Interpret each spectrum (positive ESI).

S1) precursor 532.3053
80.054 (rel. 129)
87.043 (rel. 142) C4H7O2+
89.060 (rel. 1000) C4H9O2+
102.068 (rel. 211)
107.069 (rel. 123) C4H11O3+
124.081 (rel. 482)
133.086 (rel. 948) C6H13O3+
143.086 (rel. 122) C11H11+
144.076 (rel. 306)
146.095 (rel. 261)
155.099 (rel. 242)
164.103 (rel. 117)
166.089 (rel. 264)
168.103 (rel. 99)
171.077 (rel. 113) C5H16O4P+
173.100 (rel. 289)
177.112 (rel. 516) C8H17O4+
178.119 (rel. 93)
187.097 (rel. 94) C9H15O4+
221.139 (rel. 147) C10H21O5+
239.149 (rel. 171)
414.294 (rel. 100)
514.299 (rel. 249)
516.296 (rel. 94)
529.295 (rel. 134)
530.231 (rel. 123)
530.352 (rel. 112)
532.307 (rel. 917) C26H47NO8P+ precursor
Assignment: Tentative composition C26H47NO8P+. This spectrum alone may not be enough to confirm it. Retention 3.1 min.

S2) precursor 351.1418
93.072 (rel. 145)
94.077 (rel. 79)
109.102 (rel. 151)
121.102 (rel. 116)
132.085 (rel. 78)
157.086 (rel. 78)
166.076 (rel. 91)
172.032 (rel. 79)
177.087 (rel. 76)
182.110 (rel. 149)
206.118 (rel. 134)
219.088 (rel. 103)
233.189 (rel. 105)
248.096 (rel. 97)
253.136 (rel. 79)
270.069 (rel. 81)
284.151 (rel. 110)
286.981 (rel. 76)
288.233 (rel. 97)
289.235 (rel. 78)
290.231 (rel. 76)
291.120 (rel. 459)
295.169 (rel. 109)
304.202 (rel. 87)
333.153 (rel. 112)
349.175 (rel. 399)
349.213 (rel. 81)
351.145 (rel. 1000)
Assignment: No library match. No confident formula. Losses from the precursor: C2H4O2 to 291.120. Low-mass fragments fit 157.086 C8H13O3+, 121.102 C9H13+. Retention 3.1 min.

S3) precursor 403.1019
83.085 (rel. 70) C6H11+
121.064 (rel. 69)
141.094 (rel. 73)
144.087 (rel. 75)
146.110 (rel. 91)
149.024 (rel. 492)
149.098 (rel. 72)
185.055 (rel. 72)
186.096 (rel. 67)
193.050 (rel. 1000) C10H9O4+
194.058 (rel. 94)
200.129 (rel. 78)
237.077 (rel. 176) C12H13O5+
240.106 (rel. 70)
244.097 (rel. 73)
257.104 (rel. 72)
285.097 (rel. 67)
285.174 (rel. 72)
297.042 (rel. 129)
351.230 (rel. 115)
359.077 (rel. 498) C18H15O8+ loss of C2H4O
385.093 (rel. 437)
386.097 (rel. 81)
386.234 (rel. 82)
400.340 (rel. 88)
401.113 (rel. 75)
401.192 (rel. 117)
401.341 (rel. 172)
Assignment: Likely formula C20H18O9 ([M+H]+, ion C20H19O9+). A better scan would help confirm this. Retention 3.3 min.
Possible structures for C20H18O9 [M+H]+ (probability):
- O=C(O)c1ccc(C(=O)OCCOC(=O)c2ccc(C(=O)OCCO)cc2)cc1 (0.45)
- O=C(O)c1ccc(C(=O)OCCOCCOC(=O)c2ccc(C(=O)O)cc2)cc1 (0.03)
- other (0.52)

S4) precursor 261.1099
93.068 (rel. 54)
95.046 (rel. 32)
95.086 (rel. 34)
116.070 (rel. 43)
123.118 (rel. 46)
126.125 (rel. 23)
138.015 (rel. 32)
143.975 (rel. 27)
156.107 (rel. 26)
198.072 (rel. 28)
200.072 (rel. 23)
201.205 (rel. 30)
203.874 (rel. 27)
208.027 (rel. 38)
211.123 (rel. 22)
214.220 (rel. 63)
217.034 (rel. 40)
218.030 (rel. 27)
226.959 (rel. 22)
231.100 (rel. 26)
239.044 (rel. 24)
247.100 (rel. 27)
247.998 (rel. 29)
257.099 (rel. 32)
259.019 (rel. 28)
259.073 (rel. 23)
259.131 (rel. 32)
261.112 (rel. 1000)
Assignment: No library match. No confident formula. Losses from the precursor: CH2O to 231.100. Low-mass fragments fit 116.070 C5H10NO2+, 95.086 C7H11+. Retention 3.3 min.

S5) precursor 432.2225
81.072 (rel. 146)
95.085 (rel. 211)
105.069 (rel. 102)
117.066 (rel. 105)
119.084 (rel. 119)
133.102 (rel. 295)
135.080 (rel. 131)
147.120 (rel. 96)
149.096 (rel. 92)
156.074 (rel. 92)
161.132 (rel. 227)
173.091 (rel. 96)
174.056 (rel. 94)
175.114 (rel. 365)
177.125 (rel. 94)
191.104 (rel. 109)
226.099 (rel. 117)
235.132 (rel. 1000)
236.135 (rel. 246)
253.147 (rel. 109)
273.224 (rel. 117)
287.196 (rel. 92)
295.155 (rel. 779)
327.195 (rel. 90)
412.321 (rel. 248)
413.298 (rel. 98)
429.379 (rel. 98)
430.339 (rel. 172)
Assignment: Tentative composition C20H34NO9+. Retention 3.3 min.

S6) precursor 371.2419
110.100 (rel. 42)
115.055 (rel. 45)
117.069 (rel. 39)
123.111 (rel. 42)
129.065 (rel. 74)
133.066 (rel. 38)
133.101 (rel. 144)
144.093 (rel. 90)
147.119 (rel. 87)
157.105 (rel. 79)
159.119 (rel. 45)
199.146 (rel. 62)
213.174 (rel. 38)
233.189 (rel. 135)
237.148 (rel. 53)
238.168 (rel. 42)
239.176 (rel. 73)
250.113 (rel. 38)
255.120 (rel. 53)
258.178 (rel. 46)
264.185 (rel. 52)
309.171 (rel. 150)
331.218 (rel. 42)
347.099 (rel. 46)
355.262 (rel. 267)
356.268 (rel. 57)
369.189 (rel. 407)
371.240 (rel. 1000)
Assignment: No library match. No confident formula. Low-mass fragments fit 133.101 C10H13+, 117.069 C9H9+, 115.055 C9H7+. Retention 3.6 min.

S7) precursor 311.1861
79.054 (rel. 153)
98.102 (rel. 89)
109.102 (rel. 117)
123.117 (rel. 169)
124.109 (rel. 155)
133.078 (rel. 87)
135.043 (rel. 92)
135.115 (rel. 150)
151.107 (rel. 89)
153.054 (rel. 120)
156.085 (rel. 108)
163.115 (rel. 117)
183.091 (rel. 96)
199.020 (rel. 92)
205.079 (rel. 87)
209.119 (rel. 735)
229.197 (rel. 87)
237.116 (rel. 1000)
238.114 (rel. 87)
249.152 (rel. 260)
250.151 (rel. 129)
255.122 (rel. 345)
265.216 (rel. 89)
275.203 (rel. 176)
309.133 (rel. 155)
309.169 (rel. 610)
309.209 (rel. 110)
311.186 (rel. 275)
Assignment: Tentative composition C17H27O5+. A better scan would help confirm this. Retention 3.8 min.

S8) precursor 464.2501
79.054 (rel. 71) C6H7+
81.072 (rel. 30)
91.054 (rel. 83) C7H7+
93.070 (rel. 64) C7H9+
105.070 (rel. 113) C8H9+
107.085 (rel. 30)
119.083 (rel. 67)
145.099 (rel. 40)
147.118 (rel. 1000) C11H15+
148.119 (rel. 50)
149.132 (rel. 33)
159.118 (rel. 25)
187.153 (rel. 34)
195.156 (rel. 26)
203.143 (rel. 37)
205.161 (rel. 81)
207.140 (rel. 79)
262.181 (rel. 25)
265.180 (rel. 51) C16H25O3+
327.180 (rel. 63) C17H27O6+
351.172 (rel. 27)
371.342 (rel. 24)
383.095 (rel. 25)
385.214 (rel. 45)
387.204 (rel. 69)
407.200 (rel. 27)
445.241 (rel. 31)
462.345 (rel. 32)
Assignment: Tentative composition C21H38NO10+. A better scan would help confirm this. Retention 3.8 min.

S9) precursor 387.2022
91.054 (rel. 312) C7H7+
93.072 (rel. 74)
97.063 (rel. 103)
105.070 (rel. 391) C8H9+
109.064 (rel. 143) C7H9O+
117.071 (rel. 81) C9H9+
119.085 (rel. 316) C9H11+
123.081 (rel. 140)
131.087 (rel. 82)
133.100 (rel. 82)
145.107 (rel. 190)
146.105 (rel. 146)
147.117 (rel. 1000) C11H15+
148.118 (rel. 75)
161.131 (rel. 74)
165.130 (rel. 81)
175.115 (rel. 84)
187.147 (rel. 414)
205.160 (rel. 192) C14H21O+
206.166 (rel. 82)
211.134 (rel. 76) C12H19O3+
225.158 (rel. 70)
265.183 (rel. 92)
268.222 (rel. 79)
325.250 (rel. 86)
335.247 (rel. 89)
353.248 (rel. 200)
371.255 (rel. 227)
Assignment: Likely formula C19H30O8 ([M+H]+, ion C19H31O8+). Retention 3.8 min.
Possible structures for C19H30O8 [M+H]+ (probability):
- Citroside A, CC(=O)C=C=C1C(C)(C)CC(O)CC1(C)OC1OC(CO)C(O)C(O)C1O (0.39)
- CC(=O)C1OC1C1=C(C)CC(OC2OC(CO)C(O)C(O)C2O)CC1(C)C (0.05)
- other (0.56)

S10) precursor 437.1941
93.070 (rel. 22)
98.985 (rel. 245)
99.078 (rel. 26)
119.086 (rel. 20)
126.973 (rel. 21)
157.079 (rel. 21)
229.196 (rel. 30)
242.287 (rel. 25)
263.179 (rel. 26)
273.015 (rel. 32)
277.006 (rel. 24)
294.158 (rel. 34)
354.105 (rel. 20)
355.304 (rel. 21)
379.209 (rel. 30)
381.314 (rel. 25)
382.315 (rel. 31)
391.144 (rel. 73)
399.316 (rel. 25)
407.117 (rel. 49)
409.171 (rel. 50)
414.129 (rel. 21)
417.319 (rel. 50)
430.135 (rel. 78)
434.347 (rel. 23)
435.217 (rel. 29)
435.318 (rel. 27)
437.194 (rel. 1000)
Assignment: Tentative composition C24H30NaO6+. Retention 4.1 min.

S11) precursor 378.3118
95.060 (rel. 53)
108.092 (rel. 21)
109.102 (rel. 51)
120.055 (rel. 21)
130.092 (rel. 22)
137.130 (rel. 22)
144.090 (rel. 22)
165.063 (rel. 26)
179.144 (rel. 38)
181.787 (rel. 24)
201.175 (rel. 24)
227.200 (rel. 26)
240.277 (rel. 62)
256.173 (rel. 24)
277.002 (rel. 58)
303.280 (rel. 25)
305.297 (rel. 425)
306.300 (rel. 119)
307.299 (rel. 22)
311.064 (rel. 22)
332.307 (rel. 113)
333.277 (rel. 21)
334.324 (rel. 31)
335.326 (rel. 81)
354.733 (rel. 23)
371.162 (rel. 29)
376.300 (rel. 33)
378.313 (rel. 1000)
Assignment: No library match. No confident formula. Low-mass fragments fit 109.102 C8H13+, 95.060 C5H7N2+. Retention 4.2 min.

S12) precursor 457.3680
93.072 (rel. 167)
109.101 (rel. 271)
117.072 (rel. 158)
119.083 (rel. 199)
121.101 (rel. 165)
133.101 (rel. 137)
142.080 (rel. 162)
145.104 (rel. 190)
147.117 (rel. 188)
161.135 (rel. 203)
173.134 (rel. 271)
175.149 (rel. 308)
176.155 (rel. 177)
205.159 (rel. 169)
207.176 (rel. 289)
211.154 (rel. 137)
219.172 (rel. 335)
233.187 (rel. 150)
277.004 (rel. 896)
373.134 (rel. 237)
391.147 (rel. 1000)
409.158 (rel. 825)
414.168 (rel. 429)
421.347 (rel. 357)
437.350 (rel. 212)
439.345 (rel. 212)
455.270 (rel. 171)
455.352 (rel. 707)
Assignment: Ion formula C30H49O3+; adduct and structure open. Much of the strong signal is not assigned to this ion. Retention 4.2 min.

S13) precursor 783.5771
109.100 (rel. 31)
119.085 (rel. 40) C9H11+
121.100 (rel. 29)
133.100 (rel. 36)
135.117 (rel. 57) C10H15+
147.116 (rel. 48)
149.133 (rel. 33)
159.118 (rel. 40)
161.132 (rel. 65) C12H17+
175.150 (rel. 45)
201.164 (rel. 36)
213.164 (rel. 29)
215.180 (rel. 70) C16H23+
221.153 (rel. 36)
243.211 (rel. 35)
247.171 (rel. 45)
261.183 (rel. 43)
319.241 (rel. 40) C24H31+
337.253 (rel. 199) C24H33O+
338.256 (rel. 58)
339.271 (rel. 77)
355.264 (rel. 404) C24H35O2+
356.267 (rel. 73)
357.280 (rel. 1000) C24H37O2+
358.282 (rel. 219)
373.274 (rel. 354) C24H37O3+
374.277 (rel. 70)
375.289 (rel. 103) C24H39O3+
Assignment: Tentatively CC(CCC(=O)O)C1CCC2C3C(O)CC4CC(OC(=O)CCC(C)C5CCC6C7C(O)CC8CC(O)CCC8(C)C7CC(O)C56C)CCC4(C)C3CCC12C or a related isomer (C48H78O8, [M+H]+). Retention 4.3 min.
Possible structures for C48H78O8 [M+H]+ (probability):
- CC(CCC(=O)O)C1CCC2C3C(O)CC4CC(OC(=O)CCC(C)C5CCC6C7C(O)CC8CC(O)CCC8(C)C7CC(O)C56C)CCC4(C)C3CCC12C (0.38)
- CC(CCC(=O)OC1CCC2(C)C(C1)CC(O)C1C2CC(O)C2(C)C(C(C)CCC(=O)O)CCC12)C1CCC2C3CCC4CC(O)CCC4(C)C3CC(O)C12C (0.10)
- CC(CCC(=O)OC1CCC2(C)C(C1)CC(O)C1C2CC(O)C2(C)C(C(C)CCC(=O)O)CCC12)C1CCC2C3C(O)CC4CC(O)CCC4(C)C3CCC12C (0.07)
- other (0.45)

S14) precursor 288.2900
81.057 (rel. 76)
95.080 (rel. 93)
96.087 (rel. 52)
102.093 (rel. 59)
102.968 (rel. 93)
113.057 (rel. 54)
123.118 (rel. 46)
133.064 (rel. 52)
135.118 (rel. 39)
159.082 (rel. 65)
160.089 (rel. 41)
161.129 (rel. 50)
163.146 (rel. 44)
178.086 (rel. 109)
215.152 (rel. 46)
226.249 (rel. 46)
233.190 (rel. 74)
240.268 (rel. 146) C16H34N+ loss of CH4O2
241.268 (rel. 52)
253.272 (rel. 56)
258.138 (rel. 63)
268.163 (rel. 74)
269.239 (rel. 74)
270.279 (rel. 1000) C17H36NO+ loss of H2O
271.231 (rel. 57)
271.280 (rel. 133)
286.734 (rel. 65)
288.291 (rel. 748) C17H38NO2+ precursor
Assignment: Likely formula C17H37NO2 ([M+H]+, ion C17H38NO2+). Retention 4.4 min.

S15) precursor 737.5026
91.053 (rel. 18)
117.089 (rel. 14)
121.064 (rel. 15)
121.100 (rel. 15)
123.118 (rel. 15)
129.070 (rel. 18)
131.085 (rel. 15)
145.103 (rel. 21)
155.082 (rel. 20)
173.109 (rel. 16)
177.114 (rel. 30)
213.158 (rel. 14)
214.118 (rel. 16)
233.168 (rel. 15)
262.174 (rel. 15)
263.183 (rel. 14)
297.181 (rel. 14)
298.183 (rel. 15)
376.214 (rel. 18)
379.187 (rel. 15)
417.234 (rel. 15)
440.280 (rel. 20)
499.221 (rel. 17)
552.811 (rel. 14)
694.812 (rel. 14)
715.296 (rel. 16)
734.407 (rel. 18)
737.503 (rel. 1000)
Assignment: Tentative composition C36H74NaO13+. Another ion of the same compound would help confirm this. Retention 4.5 min.

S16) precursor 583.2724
79.054 (rel. 11) C6H7+
81.068 (rel. 20)
93.071 (rel. 33) C7H9+
95.084 (rel. 27)
107.086 (rel. 24) C8H11+
109.101 (rel. 25) C8H13+
119.086 (rel. 24) C9H11+
123.118 (rel. 10) C9H15+
129.068 (rel. 9)
131.084 (rel. 28)
133.103 (rel. 35)
145.102 (rel. 65) C11H13+
146.105 (rel. 19)
147.118 (rel. 17) C11H15+
151.112 (rel. 12) C10H15O+
159.118 (rel. 76) C12H15+
173.130 (rel. 11)
201.163 (rel. 125) C15H21+
202.168 (rel. 29)
261.188 (rel. 18)
343.186 (rel. 33)
403.210 (rel. 32) C21H32NaO6+
463.225 (rel. 48)
521.267 (rel. 11)
523.251 (rel. 113) C25H40NaO10+ loss of C2H4O2
524.262 (rel. 28) C27H40O10+•
581.291 (rel. 91)
583.272 (rel. 1000) C27H44NaO12+ precursor
Assignment: Likely formula C27H44O12 ([M+Na]+, ion C27H44NaO12+). Another ion of the same compound would help confirm this. Retention 4.5 min.

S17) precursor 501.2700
79.053 (rel. 41) C6H7+
81.070 (rel. 54) C6H9+
91.055 (rel. 85) C7H7+
95.086 (rel. 70) C7H11+
107.085 (rel. 105) C8H11+
109.102 (rel. 21)
115.055 (rel. 30)
117.071 (rel. 79) C9H9+
119.086 (rel. 77) C9H11+
121.102 (rel. 36)
123.117 (rel. 30)
131.086 (rel. 99) C10H11+
133.101 (rel. 46) C10H13+
135.117 (rel. 29)
145.102 (rel. 159) C11H13+
146.105 (rel. 61)
159.117 (rel. 94) C12H15+
161.134 (rel. 24)
172.125 (rel. 29)
175.152 (rel. 23)
201.164 (rel. 1000) C15H21+
202.166 (rel. 100)
219.174 (rel. 23)
221.157 (rel. 22)
259.208 (rel. 32)
261.188 (rel. 46)
279.192 (rel. 30)
498.240 (rel. 35)
Assignment: Likely formula C25H40O10 ([M+H]+, ion C25H41O10+). Retention 4.5 min.

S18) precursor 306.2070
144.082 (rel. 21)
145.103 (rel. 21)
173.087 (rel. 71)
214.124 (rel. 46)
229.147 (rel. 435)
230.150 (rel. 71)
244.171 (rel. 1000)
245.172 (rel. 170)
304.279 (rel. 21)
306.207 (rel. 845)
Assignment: Tentative composition C18H28NO3+. A better scan would help confirm this. Retention 4.5 min.

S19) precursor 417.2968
79.053 (rel. 104) C6H7+
81.069 (rel. 193) C6H9+
93.070 (rel. 272) C7H9+
95.086 (rel. 342) C7H11+
97.064 (rel. 100) C6H9O+
106.049 (rel. 305) C3H8NO3+
107.085 (rel. 363) C8H11+
109.101 (rel. 144) C8H13+
121.102 (rel. 616) C9H13+
135.116 (rel. 165)
145.061 (rel. 654) C5H9N2O3+
147.118 (rel. 144)
149.133 (rel. 160) C11H17+
163.071 (rel. 273) C5H11N2O4+
177.165 (rel. 1000)
178.170 (rel. 278)
195.173 (rel. 95) C13H23O+
237.186 (rel. 312) C15H25O2+
237.223 (rel. 357)
266.250 (rel. 172)
284.263 (rel. 223)
295.242 (rel. 115)
297.204 (rel. 148)
312.255 (rel. 639)
313.262 (rel. 95)
381.274 (rel. 121) C21H37N2O4+ loss of 2 H2O
399.283 (rel. 326)
400.293 (rel. 194)
Assignment: Likely formula C21H40N2O6 ([M+H]+, ion C21H41N2O6+). Retention 4.6 min.
Possible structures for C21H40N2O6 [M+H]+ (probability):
- CCCCCCCCCCCCCC(O)CC(=O)NCC(=O)NC(CO)C(=O)O (in silico) (0.11)
- CC(C)CCCCCCCCCCC(O)CC(=O)NCC(=O)NC(CO)C(=O)O (in silico) (0.05)
- other (0.84)

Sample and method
Species: Homo sapiens
Acquired on: maXis
Preparation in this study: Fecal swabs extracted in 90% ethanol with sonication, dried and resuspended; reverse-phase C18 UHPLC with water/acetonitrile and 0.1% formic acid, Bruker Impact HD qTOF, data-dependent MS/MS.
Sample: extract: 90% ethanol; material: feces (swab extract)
Study: AMG 500 09202016
Tags: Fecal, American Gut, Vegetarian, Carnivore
